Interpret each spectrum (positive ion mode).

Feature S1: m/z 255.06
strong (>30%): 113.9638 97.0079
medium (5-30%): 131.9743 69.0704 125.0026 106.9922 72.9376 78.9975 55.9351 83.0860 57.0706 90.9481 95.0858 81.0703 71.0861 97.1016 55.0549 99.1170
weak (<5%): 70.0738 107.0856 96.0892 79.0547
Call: Fragments with one fitting formula: 69.0704 C5H9+, 57.0706 C4H9+, 55.0549 C4H7+. No confident formula. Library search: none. Elutes at 3.7 min.

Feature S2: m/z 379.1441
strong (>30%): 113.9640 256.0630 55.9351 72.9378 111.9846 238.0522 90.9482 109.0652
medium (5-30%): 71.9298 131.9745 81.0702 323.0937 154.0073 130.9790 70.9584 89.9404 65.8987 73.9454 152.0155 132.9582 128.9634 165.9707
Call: Reads as iron adduct ion (FeC18H29NO4+). Estimated probability 0.78. Elutes at 3.7 min.

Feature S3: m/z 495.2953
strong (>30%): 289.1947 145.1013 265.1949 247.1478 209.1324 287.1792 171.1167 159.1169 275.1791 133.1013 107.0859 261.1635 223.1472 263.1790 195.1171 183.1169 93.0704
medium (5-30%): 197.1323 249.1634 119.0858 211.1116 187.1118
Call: Fragments with one fitting formula: 171.1167 C13H15+, 159.1169 C12H15+, 145.1013 C11H13+, 119.0858 C9H11+, 107.0859 C8H11+, 93.0704 C7H9+. No confident formula. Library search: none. Elutes at 3.7 min.

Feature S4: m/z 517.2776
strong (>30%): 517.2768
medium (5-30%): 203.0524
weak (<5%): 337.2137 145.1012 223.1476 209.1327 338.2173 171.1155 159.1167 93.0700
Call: Fragments with one fitting formula: 145.1012 C11H13+. No confident formula. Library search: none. Elutes at 3.8 min.

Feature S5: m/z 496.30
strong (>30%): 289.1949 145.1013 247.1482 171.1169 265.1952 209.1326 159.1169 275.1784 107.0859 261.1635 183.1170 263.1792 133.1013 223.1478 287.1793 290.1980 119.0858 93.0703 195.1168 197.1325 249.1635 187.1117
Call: Fragments with one fitting formula: 171.1169 C13H15+, 159.1169 C12H15+, 145.1013 C11H13+, 119.0858 C9H11+, 107.0859 C8H11+, 93.0703 C7H9+. No confident formula. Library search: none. Elutes at 3.8 min.

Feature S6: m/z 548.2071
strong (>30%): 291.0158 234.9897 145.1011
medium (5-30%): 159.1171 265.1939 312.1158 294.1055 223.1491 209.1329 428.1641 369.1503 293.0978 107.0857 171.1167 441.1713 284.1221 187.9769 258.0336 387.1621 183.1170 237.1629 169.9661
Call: Fragments with one fitting formula: 171.1167 C13H15+, 159.1171 C12H15+, 145.1011 C11H13+, 107.0857 C8H11+. No confident formula. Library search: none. Elutes at 3.8 min.

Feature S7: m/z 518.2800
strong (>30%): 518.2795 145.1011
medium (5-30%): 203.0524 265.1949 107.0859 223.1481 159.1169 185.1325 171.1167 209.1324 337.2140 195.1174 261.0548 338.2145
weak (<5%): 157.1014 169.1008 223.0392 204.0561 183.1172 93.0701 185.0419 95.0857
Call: Tentative composition C27H42NaO8+. The selected precursor is its M+1 isotope peak. Estimated probability 0.78. Elutes at 3.8 min.

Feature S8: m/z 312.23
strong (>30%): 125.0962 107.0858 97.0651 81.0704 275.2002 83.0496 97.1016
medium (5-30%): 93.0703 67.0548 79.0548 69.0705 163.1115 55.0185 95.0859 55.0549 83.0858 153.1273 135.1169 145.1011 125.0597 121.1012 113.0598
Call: Fragments with one fitting formula: 153.1273 C10H17O+, 145.1011 C11H13+, 135.1169 C10H15+, 125.0962 C8H13O+, 125.0597 C7H9O2+, 113.0598 C6H9O2+, 107.0858 C8H11+, 97.1016 C7H13+, 97.0651 C6H9O+, 95.0859 C7H11+, 93.0703 C7H9+, 83.0858 C6H11+, 83.0496 C5H7O+, 81.0704 C6H9+, 79.0548 C6H7+, 69.0705 C5H9+, 67.0548 C5H7+, 55.0185 C3H3O+. No confident formula. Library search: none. Elutes at 3.8 min.

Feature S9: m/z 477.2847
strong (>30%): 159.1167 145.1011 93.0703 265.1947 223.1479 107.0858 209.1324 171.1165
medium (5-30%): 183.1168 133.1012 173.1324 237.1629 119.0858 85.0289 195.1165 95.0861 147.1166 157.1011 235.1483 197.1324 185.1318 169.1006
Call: Fragments with one fitting formula: 173.1324 C13H17+, 159.1167 C12H15+, 157.1011 C12H13+, 147.1166 C11H15+, 145.1011 C11H13+, 119.0858 C9H11+, 107.0858 C8H11+, 95.0861 C7H11+, 93.0703 C7H9+, 85.0289 C4H5O2+. No confident formula. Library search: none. Elutes at 4.1 min.

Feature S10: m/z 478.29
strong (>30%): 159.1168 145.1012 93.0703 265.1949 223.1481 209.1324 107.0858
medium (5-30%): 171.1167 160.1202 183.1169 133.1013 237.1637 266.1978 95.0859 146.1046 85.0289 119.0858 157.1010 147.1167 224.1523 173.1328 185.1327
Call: Fragments with one fitting formula: 173.1328 C13H17+, 171.1167 C13H15+, 159.1168 C12H15+, 157.1010 C12H13+, 147.1167 C11H15+, 145.1012 C11H13+, 119.0858 C9H11+, 107.0858 C8H11+, 95.0859 C7H11+, 93.0703 C7H9+, 85.0289 C4H5O2+. No confident formula. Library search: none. Elutes at 4.1 min.

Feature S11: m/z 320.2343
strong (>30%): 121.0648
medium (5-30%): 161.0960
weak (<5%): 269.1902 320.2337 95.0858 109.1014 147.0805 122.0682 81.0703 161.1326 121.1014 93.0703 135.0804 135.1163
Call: Fragments with one fitting formula: 161.0960 C11H13O+, 121.0648 C8H9O+. No confident formula. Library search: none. Elutes at 4.2 min.

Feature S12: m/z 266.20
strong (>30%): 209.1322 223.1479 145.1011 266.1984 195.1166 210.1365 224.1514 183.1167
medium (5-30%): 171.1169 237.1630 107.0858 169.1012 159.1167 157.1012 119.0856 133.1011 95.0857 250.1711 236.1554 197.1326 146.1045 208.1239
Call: No confident formula. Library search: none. Elutes at 4.2 min.

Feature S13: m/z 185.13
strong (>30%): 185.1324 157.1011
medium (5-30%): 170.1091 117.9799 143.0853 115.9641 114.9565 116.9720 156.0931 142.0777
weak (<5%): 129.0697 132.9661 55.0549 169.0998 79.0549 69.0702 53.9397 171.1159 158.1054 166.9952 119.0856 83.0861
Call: No confident formula. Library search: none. Elutes at 4.2 min.

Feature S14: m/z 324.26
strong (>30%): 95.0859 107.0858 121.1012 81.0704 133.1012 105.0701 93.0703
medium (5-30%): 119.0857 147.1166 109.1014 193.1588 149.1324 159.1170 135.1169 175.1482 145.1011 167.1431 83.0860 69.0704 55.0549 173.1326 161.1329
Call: Fragments with one fitting formula: 119.0857 C9H11+, 109.1014 C8H13+, 107.0858 C8H11+, 105.0701 C8H9+, 95.0859 C7H11+, 93.0703 C7H9+, 83.0860 C6H11+, 81.0704 C6H9+, 69.0704 C5H9+, 55.0549 C4H7+. No confident formula. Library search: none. Elutes at 4.3 min.

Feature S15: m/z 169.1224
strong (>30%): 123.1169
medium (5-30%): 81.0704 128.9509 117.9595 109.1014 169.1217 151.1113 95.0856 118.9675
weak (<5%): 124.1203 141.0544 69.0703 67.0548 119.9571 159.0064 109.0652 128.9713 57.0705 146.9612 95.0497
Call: Fragments with one fitting formula: 123.1169 C9H15+, 109.1014 C8H13+, 95.0856 C7H11+, 81.0704 C6H9+. No confident formula. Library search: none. Elutes at 4.4 min.

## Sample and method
Species: Euphorbiaceae
Mass spectrometer: Q-Exactive Plus
Preparation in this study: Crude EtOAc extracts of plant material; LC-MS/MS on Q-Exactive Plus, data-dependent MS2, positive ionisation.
Method: Q-Exactive Plus, ddMS2, positive mode
Setting: New Caledonia
Extract: ethyl acetate
Material: plant crude extract
Study: New Caledonian Euphorbiaceae part2
